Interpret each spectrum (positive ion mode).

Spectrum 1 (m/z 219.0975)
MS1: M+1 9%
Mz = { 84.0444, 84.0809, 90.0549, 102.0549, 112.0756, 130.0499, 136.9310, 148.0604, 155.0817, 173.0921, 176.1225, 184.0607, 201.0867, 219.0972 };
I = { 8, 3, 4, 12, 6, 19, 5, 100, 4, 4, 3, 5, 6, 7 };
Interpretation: Likely Alanine glutamate, CC(N)C(=O)NC(CCC(=O)O)C(=O)O or a close isomer (C8H14N2O5, [M+H]+). Likely class: Carboxylic acids and derivatives. It comes off at 0.7 min. CE 30.
Peak formulas, by exact mass: 84.0444: C4H6NO+ | 90.0549: C3H8NO2+ | 102.0549: C4H8NO2+ | 112.0756: C6H10NO+ | 130.0499: C5H8NO3+ (loss of C3H7NO2) | 148.0604: C5H10NO4+ (loss of C3H5NO) | 173.0921: C7H13N2O3+ (loss of CH2O2) | 184.0607: C8H10NO4+ (loss of H2O + NH3) | 201.0867: C8H13N2O4+ (loss of H2O) | 219.0972: precursor
Possible structures for C8H14N2O5 [M+H]+ (probability): 0.80 Alanine glutamate, CC(N)C(=O)NC(CCC(=O)O)C(=O)O | 0.20 none of these

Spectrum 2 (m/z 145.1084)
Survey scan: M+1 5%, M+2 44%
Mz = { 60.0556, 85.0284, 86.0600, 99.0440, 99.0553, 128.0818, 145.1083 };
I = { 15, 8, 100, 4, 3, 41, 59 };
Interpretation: [M+H]+ of C5H12N4O, probably 4-guanidinobutanamide, NC(=O)CCCN=C(N)N. It comes off at 0.7 min. CE 30.
Peak formulas, by exact mass: 86.0600: C4H8NO+ (loss of CH5N3) | 128.0818: C5H10N3O+ (loss of NH3) | 145.1083: precursor
Possible structures for C5H12N4O [M+H]+ (probability): 0.80 4-guanidinobutanamide, NC(=O)CCCN=C(N)N | 0.20 none of these

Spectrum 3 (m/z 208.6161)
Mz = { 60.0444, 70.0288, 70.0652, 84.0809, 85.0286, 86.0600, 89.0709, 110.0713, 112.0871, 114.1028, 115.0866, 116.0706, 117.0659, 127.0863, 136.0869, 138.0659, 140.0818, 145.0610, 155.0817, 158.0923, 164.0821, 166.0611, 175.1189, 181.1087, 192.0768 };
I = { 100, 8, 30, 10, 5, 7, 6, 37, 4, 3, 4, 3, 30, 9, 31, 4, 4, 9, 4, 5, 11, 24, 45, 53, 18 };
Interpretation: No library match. No confident formula. The spectrum may be mixed. It comes off at 0.7 min. CE 30.

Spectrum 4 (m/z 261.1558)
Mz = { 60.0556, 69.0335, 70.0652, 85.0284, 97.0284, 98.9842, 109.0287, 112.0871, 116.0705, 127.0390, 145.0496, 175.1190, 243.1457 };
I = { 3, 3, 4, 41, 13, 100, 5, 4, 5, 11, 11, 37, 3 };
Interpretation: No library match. No confident formula. Low-mass fragments fit 116.0705 C5H10NO2+, 109.0287 C6H5O2+, 97.0284 C5H5O2+, 85.0284 C4H5O2+. The spectrum may be mixed. It comes off at 0.7 min. CE 30.

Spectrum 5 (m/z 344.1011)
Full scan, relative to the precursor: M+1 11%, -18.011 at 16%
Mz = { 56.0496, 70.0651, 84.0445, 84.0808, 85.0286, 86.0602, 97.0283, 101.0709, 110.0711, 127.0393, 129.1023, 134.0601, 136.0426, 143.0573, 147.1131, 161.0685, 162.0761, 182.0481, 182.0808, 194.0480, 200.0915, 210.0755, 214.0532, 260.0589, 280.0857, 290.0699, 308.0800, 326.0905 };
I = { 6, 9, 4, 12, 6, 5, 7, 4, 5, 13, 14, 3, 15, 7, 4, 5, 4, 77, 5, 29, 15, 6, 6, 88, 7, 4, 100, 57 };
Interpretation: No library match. Formula candidates: C11H22NO9S+ (score 0.58, explains 96%). The first would be C11H21NO9S as [M+H]+. If C11H22NO9S+: assigned ions: 326.0905 C11H20NO8S+, 308.0800 C11H18NO7S+, 280.0857 C10H18NO6S+, 260.0589 C10H14NO5S+, 214.0532 C9H12NO3S+, 210.0755 C10H12NO4+, 200.0915 C9H14NO4+, 194.0480 C6H12NO4S+, 182.0808 C9H12NO3+, 182.0481 C5H12NO4S+, 136.0426 C4H10NO2S+, 127.0393 C6H7O3+, 97.0283 C5H5O2+, 86.0602 C4H8NO+, 85.0286 C4H5O2+, 84.0808 C5H10N+, 84.0445 C4H6NO+, 70.0651 C4H8N+, 56.0496 C3H6N+. Precursor loses H2O to 326.0905, 2 H2O to 308.0800, C6H10O5 to 182.0481. It comes off at 0.7 min. CE 30.

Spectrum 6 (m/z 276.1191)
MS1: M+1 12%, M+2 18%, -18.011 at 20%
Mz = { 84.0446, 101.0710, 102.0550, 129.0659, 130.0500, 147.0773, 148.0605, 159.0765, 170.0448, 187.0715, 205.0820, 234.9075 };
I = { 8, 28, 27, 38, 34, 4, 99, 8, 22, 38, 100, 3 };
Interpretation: Tentatively Ala-Gly-Glu, CC(N)C(=O)NCC(=O)NC(CCC(=O)O)C(=O)O or a related isomer (C10H17N3O6, [M+H]+). It comes off at 0.7 min. CE 30.
Peak formulas, by exact mass: 84.0446: C4H6NO+ | 101.0710: C4H9N2O+ | 102.0550: C4H8NO2+ | 129.0659: C5H9N2O2+ | 130.0500: C5H8NO3+ | 148.0605: C5H10NO4+ | 159.0765: C6H11N2O3+ | 170.0448: C7H8NO4+ | 187.0715: C7H11N2O4+ (loss of C3H7NO2) | 205.0820: C7H13N2O5+ (loss of C3H5NO)
Possible structures for C10H17N3O6 [M+H]+ (probability): 0.55 Ala-Gly-Glu, CC(N)C(=O)NCC(=O)NC(CCC(=O)O)C(=O)O | 0.45 none of these

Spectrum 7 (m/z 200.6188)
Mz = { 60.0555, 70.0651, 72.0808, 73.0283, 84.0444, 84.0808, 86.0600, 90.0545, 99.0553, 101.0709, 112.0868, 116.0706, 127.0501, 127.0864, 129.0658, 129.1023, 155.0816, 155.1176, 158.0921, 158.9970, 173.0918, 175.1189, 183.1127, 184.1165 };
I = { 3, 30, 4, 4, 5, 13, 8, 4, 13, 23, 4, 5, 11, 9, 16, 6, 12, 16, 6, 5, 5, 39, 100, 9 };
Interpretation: Likely multiply charged ion. This ion alone may not settle the call. The spectrum may be mixed. It comes off at 0.7 min. CE 30.

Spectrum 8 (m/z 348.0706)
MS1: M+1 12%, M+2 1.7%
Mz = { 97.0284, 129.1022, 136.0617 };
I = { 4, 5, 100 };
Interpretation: [M+H]+ of C10H14N5O7P, probably adenosine 5'-monophosphate, Nc1ncnc2c1ncn2C1OC(COP(=O)(O)O)C(O)C1O. Likely class: Purine nucleotides. It comes off at 0.7 min. CE 30.
Peak formulas, by exact mass: 129.1022: C6H13N2O+ | 136.0617: C5H6N5+ protonated adenine
Possible structures for C10H14N5O7P [M+H]+ (probability): 0.81 adenosine 5'-monophosphate, Nc1ncnc2c1ncn2C1OC(COP(=O)(O)O)C(O)C1O | 0.19 none of these

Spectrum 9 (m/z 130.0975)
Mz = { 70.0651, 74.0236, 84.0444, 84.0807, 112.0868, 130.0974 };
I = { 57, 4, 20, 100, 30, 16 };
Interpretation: The ion is C5H12N3O+. May be an in-source fragment. The spectrum may be mixed. It comes off at 0.7 min. CE 30.
Peak formulas, by exact mass: 70.0651: C4H8N+ (loss of CH4N2O) | 84.0444: C4H6NO+ (loss of CH6N2) | 112.0868: C5H10N3+ (loss of H2O) | 130.0974: precursor

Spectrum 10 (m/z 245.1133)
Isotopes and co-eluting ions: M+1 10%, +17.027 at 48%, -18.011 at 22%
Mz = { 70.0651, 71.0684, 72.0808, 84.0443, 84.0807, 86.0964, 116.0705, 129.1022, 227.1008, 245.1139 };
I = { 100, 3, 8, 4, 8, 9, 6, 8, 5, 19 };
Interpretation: Tentatively Prolylglutamic acid, O=C(O)CCC(NC(=O)C1CCCN1)C(=O)O or a related isomer (C10H16N2O5, [M+H]+). Likely class: Carboxylic acids and derivatives. It comes off at 0.7 min. CE 30.
Peak formulas, by exact mass: 70.0651: C4H8N+ | 72.0808: C4H10N+ | 84.0443: C4H6NO+ | 84.0807: C5H10N+ | 86.0964: C5H12N+ | 116.0705: C5H10NO2+ | 129.1022: C6H13N2O+ | 245.1139: precursor
Possible structures for C10H16N2O5 [M+H]+ (probability): 0.62 Prolylglutamic acid, O=C(O)CCC(NC(=O)C1CCCN1)C(=O)O | 0.38 none of these

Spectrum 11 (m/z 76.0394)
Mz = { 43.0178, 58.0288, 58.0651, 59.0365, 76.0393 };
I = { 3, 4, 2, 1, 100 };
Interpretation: [M+H]+ of C2H5NO2; best candidate, uncertain: Acetohydroxamic acid, CC(=O)NO. Likely class: Carboxylic acids and derivatives. It comes off at 0.8 min. CE 30.
Peak formulas, by exact mass: 58.0288: C2H4NO+ (loss of H2O) | 76.0393: precursor
Possible structures for C2H5NO2 [M+H]+ (probability): 0.54 Acetohydroxamic acid, CC(=O)NO | 0.06 Glycine, NCC(=O)O | 0.40 none of these

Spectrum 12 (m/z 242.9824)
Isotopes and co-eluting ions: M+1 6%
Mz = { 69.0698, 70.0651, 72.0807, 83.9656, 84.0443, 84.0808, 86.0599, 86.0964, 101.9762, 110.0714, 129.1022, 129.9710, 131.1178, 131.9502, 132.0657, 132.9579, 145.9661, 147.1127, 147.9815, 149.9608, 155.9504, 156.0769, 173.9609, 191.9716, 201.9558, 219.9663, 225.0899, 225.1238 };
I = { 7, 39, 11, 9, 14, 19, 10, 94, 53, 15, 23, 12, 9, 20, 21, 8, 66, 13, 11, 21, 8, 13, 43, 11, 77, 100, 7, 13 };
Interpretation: Likely metal adduct ion. It comes off at 0.8 min. CE 30.

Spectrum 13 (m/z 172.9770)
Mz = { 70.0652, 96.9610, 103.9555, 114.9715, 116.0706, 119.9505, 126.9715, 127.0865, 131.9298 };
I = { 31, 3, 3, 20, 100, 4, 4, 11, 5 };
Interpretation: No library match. No confident formula. The spectrum may be mixed. It comes off at 0.8 min. CE 30.

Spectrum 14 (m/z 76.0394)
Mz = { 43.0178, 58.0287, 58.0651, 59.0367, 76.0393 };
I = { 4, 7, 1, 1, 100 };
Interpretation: [M+H]+ of C2H5NO2; best candidate, uncertain: Acetohydroxamic acid, CC(=O)NO. Likely class: Carboxylic acids and derivatives. It comes off at 0.8 min. CE 30.
Peak formulas, by exact mass: 58.0287: C2H4NO+ (loss of H2O) | 76.0393: precursor
Possible structures for C2H5NO2 [M+H]+ (probability): 0.54 Acetohydroxamic acid, CC(=O)NO | 0.06 Glycine, NCC(=O)O | 0.40 none of these

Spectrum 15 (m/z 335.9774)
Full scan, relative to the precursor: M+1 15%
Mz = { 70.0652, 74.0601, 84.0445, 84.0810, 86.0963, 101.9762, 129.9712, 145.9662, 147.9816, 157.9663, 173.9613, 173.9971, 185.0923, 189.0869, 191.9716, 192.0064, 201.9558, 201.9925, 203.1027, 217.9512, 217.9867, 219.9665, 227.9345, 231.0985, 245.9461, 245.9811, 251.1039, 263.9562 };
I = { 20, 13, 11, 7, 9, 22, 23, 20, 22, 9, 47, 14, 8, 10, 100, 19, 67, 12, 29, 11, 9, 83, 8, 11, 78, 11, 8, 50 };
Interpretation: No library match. No confident formula. Low-mass fragments fit 86.0963 C5H12N+, 84.0810 C5H10N+, 84.0445 C4H6NO+, 74.0601 C3H8NO+, 70.0652 C4H8N+. It comes off at 0.9 min. CE 30.

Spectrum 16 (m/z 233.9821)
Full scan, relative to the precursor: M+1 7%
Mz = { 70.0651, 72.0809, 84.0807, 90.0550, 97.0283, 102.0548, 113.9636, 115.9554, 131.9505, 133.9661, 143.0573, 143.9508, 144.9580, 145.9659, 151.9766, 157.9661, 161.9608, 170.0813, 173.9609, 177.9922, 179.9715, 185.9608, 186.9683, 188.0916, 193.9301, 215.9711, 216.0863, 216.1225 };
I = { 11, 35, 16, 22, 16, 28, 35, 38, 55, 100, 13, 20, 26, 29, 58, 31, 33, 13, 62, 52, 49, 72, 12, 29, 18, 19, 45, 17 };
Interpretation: Likely metal adduct ion. It comes off at 0.9 min. CE 30.

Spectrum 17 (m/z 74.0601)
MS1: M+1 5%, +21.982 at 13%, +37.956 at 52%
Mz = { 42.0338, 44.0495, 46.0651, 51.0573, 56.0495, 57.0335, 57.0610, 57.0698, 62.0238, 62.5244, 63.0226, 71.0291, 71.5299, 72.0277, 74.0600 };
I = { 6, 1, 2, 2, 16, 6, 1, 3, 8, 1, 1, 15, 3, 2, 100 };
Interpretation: Likely formula C3H7NO ([M+H]+, ion C3H8NO+). It comes off at 0.9 min. CE 30.

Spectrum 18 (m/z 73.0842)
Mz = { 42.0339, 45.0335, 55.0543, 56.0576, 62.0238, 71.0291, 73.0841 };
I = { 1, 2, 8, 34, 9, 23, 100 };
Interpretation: The ion is C4H10N+. What was isolated is the M+1 isotope of that ion. It comes off at 0.9 min. CE 30.

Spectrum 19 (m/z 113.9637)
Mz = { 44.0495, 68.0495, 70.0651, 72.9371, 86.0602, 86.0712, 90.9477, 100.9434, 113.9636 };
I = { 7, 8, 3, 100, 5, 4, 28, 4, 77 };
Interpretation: Likely iron adduct ion: FeC2H4NO+. It comes off at 0.9 min. CE 30.

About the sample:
Organism: Lacticaseibacillus casei
Mass spectrometer: Thermo Orbitrap Exploris 120
Run details: treatment: hydrogen peroxide oxidative stress; method: positive ion mode, reversed phase; material: bacterial cells; medium: MRS; dose: 1.5 mM; time: 2 hours; genotype: wild type
Project: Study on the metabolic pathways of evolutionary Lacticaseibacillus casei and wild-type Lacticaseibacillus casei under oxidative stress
